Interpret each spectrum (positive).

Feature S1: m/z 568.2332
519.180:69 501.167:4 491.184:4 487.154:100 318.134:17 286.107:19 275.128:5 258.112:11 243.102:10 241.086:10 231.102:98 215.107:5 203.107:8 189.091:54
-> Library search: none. Ranked ion formulas (unconfirmed): C34H34NO7+ (score 0.75, explains 97%); C26H38N3O9S+ (score 0.24, explains 97%). Under C34H34NO7+: fragment formulas: 519.180 C33H27O6+, 491.184 C32H27O5+, 487.154 C32H23O5+, 318.134 C17H20NO5+, 286.107 C16H16NO4+, 275.128 C16H19O4+, 258.112 C15H16NO3+, 243.102 C15H15O3+, 241.086 C15H13O3+, 231.102 C14H15O3+, 215.107 C14H15O2+, 203.107 C13H15O2+, 189.091 C12H13O2+. Retention 410 s.

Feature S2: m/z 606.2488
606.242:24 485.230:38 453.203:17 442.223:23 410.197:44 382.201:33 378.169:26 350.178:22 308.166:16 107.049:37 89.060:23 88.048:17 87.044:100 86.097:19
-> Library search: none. No formula scored well. Small ions: 107.049 C7H7O+, 89.060 C4H9O2+, 87.044 C4H7O2+, 86.097 C5H12N+. Possible markers: 89.060 (polyethylene glycol unit), 86.097 (leucine or isoleucine immonium). Retention 423 s.

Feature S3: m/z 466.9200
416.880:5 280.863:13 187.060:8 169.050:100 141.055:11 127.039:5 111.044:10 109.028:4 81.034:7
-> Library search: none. No formula scored well. Small ions: 169.050 C8H9O4+, 141.055 C7H9O3+, 111.044 C6H7O2+, 81.034 C5H5O+. Retention 417 s.

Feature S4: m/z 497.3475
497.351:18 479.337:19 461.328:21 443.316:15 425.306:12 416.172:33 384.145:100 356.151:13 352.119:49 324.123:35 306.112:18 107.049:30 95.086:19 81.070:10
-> Tentative composition C28H49O7+. Much of the strong signal is not assigned to this ion. Retention 456 s.

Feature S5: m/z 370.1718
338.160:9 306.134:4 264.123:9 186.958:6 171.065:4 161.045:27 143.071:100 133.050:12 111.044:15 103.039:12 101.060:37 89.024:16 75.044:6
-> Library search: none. Ranked ion formulas (unconfirmed): C14H28NO10+ (score 0.24, explains 65%). Small ions: 161.045 C6H9O5+, 143.071 C7H11O3+, 133.050 C5H9O4+, 111.044 C6H7O2+, 103.039 C4H7O3+, 101.060 C5H9O2+, 89.024 C3H5O3+, 75.044 C3H7O2+. Retention 405 s.

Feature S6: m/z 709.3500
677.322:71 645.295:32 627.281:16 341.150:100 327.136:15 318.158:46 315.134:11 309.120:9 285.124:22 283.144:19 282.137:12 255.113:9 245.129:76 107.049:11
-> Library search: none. No formula scored well. Precursor loses CH4O to 677.322. Small ions: 107.049 C7H7O+. Retention 482 s.

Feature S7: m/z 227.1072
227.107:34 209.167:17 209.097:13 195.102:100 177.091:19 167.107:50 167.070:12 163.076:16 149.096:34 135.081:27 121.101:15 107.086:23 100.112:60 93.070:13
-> Tentative composition C15H15O2+. Retention 409 s.

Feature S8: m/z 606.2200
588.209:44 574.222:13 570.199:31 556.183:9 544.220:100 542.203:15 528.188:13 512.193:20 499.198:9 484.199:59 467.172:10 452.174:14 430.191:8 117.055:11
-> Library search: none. Ranked ion formulas (unconfirmed): C30H40NO8S2+ (score 0.10, explains 93%). Precursor loses H2O to 588.209, 2 H2O to 570.199, CH2O2 + H2O to 542.203. Small ions: 117.055 C5H9O3+. Retention 413 s.

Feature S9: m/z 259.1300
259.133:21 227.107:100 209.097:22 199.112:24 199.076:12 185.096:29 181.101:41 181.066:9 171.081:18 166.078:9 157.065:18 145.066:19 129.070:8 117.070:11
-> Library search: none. No formula scored well. Small ions: 117.070 C9H9+. Retention 407 s.

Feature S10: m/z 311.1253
311.125:100[precursor] 279.130:11 261.149:5 261.112:7[C15H17O4+] 247.107:15 233.117:8[C14H17O3+] 219.099:8[C11H16NaO3+] 205.086:7[C12H13O3+] 201.091:7[C13H13O2+] 191.107:5[C12H15O2+] 177.091:6[C11H13O2+] 159.081:6[C11H11O+] 145.101:5[C11H13+] 107.049:6[C7H7O+]
-> Composition C17H20NaO4+; not identified further. This ion alone may not settle the call. Confidence 0.94. Retention 475 s.

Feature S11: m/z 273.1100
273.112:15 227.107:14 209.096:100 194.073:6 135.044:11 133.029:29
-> Composition C14H18NaO4+; not identified further. This ion alone may not settle the call. Much of the strong signal is not assigned to this ion. Retention 432 s.

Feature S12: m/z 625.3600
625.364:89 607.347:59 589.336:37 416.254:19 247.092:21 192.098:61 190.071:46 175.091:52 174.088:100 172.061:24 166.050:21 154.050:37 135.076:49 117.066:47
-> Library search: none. No formula scored well. Small ions: 174.088 C6H12N3O3+, 172.061 C7H10NO4+, 154.050 C7H8NO3+, 117.066 C4H9N2O2+. Retention 448 s.

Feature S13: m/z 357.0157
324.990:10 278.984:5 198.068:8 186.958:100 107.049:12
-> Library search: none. Ranked ion formulas (unconfirmed): C14H10N2NaO6S+ (score 0.15, explains 74%). Precursor loses CH4O to 324.990. Small ions: 107.049 C7H7O+. Retention 469 s.

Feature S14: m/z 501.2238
501.224:23[precursor] 483.213:17[C26H31N2O7+] 469.197:39[C25H29N2O7+] 451.187:17[C25H27N2O6+] 273.112:15[C16H17O4+] 263.128:17[C15H19O4+] 245.117:18[C15H17O3+] 231.102:100[C14H15O3+] 213.091:12[C14H13O2+] 203.107:17[C13H15O2+] 189.091:85[C12H13O2+] 179.082:85[C9H11N2O2+] 162.055:25[C9H8NO2+] 161.096:15[C11H13O+]
-> Ion C26H33N2O8+, likely [M+H]+ of C26H32N2O8; structure open. Confidence 0.88. Retention 410 s.

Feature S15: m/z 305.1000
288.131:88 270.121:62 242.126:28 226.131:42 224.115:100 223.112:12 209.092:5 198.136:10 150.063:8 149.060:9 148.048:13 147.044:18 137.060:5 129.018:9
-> Tentative composition C14H18NaO6+. This ion alone may not settle the call. Much of the strong signal is not assigned to this ion. Retention 433 s.

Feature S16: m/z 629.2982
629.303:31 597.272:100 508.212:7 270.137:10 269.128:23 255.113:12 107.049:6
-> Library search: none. No formula scored well. Precursor loses CH4O to 597.272. Small ions: 107.049 C7H7O+. Retention 421 s.

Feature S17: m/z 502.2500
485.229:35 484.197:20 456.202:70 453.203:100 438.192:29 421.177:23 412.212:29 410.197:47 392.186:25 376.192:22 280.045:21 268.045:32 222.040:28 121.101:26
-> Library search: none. No formula scored well. Small ions: 121.101 C9H13+. Retention 490 s.

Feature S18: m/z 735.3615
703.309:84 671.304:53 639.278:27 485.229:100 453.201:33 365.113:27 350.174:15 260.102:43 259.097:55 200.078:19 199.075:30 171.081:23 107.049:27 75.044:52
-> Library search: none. No formula scored well. Small ions: 107.049 C7H7O+, 75.044 C3H7O2+. Retention 438 s.

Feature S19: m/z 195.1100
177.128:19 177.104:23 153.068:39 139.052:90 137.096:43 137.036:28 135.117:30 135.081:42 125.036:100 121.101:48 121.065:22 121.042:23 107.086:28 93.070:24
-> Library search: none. No formula scored well. Retention 406 s.

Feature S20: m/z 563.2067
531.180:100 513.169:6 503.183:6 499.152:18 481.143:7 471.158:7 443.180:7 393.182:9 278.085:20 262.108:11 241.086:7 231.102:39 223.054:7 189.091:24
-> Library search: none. Ranked ion formulas (unconfirmed): C27H35N2O9S+ (score 0.11, explains 86%). Precursor loses CH4O to 531.180. Retention 444 s.

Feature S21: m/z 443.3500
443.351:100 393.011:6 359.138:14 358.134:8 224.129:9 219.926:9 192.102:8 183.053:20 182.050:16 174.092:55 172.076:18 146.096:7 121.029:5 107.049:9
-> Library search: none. No formula scored well. Small ions: 146.096 C10H12N+, 107.049 C7H7O+. Retention 457 s.

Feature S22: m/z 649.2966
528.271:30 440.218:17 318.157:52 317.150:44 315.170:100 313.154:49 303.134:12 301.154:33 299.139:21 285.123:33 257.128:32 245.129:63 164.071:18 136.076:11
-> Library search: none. Ranked ion formulas (unconfirmed): C32H45N2O12+ (score 0.13, explains 100%). Small ions: 136.076 C8H10NO+. Retention 435 s.

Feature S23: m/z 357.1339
325.107:52[C19H17O5+] 301.052:7 297.120:6 293.080:21 265.085:8[C17H13O3+] 241.032:14 223.076:6[C15H11O2+] 209.081:9[C11H13O4+] 205.086:6[C12H13O3+] 199.039:100[C12H7O3+] 115.054:5[C9H7+] 115.039:7[C5H7O3+] 107.086:4[C8H11+] 107.049:42[C7H7O+]
-> Tentative composition C20H21O6+. Confidence 0.61. Retention 463 s.

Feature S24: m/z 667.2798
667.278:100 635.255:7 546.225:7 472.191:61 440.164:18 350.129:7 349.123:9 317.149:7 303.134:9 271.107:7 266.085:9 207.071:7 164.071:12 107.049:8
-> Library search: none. No formula scored well. Small ions: 107.049 C7H7O+. Retention 432 s.

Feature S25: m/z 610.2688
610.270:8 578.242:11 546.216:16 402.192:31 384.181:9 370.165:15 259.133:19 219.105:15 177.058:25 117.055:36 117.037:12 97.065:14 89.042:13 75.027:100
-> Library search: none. Ranked ion formulas (unconfirmed): C30H44NO10S+ (score 0.69, explains 96%). Under C30H44NO10S+: fragment formulas: 578.242 C29H40NO9S+, 546.216 C28H36NO8S+, 402.192 C22H28NO6+, 384.181 C22H26NO5+, 370.165 C21H24NO5+, 259.133 C16H19O3+, 219.105 C10H19O3S+, 177.058 C7H13O3S+, 117.055 C5H9O3+, 117.037 C5H9OS+, 97.065 C6H9O+, 89.042 C4H9S+, 75.027 C3H7S+. Precursor loses CH4O to 578.242. Retention 490 s.

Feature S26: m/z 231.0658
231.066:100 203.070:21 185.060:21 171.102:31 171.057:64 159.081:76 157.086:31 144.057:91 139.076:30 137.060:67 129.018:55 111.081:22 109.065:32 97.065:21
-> Tentative composition C13H11O4+. Retention 406 s.

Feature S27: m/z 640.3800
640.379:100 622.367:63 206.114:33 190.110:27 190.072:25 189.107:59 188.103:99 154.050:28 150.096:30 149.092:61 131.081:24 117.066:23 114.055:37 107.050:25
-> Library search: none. No formula scored well. Small ions: 154.050 C7H8NO3+, 149.092 C5H13N2O3+, 131.081 C5H11N2O2+, 117.066 C4H9N2O2+, 114.055 C5H8NO2+, 107.050 C7H7O+. Retention 454 s.

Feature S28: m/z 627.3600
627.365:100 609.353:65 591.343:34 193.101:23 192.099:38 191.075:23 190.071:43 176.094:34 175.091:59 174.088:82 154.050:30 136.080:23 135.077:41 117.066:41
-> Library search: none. No formula scored well. Small ions: 174.088 C6H12N3O3+, 154.050 C7H8NO3+, 117.066 C4H9N2O2+. Retention 448 s.

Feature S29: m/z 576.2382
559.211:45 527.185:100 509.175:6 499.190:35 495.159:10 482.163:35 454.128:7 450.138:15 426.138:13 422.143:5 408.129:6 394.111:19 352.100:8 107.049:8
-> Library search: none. No formula scored well. Precursor loses NH3 to 559.211. Small ions: 107.049 C7H7O+. Retention 452 s.

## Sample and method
Source given for the study: environmental samples
Mass spectrometer: Q Exactive
Setting: coral reef, Moorea
Extract: solid-phase extraction (PPL)
Material: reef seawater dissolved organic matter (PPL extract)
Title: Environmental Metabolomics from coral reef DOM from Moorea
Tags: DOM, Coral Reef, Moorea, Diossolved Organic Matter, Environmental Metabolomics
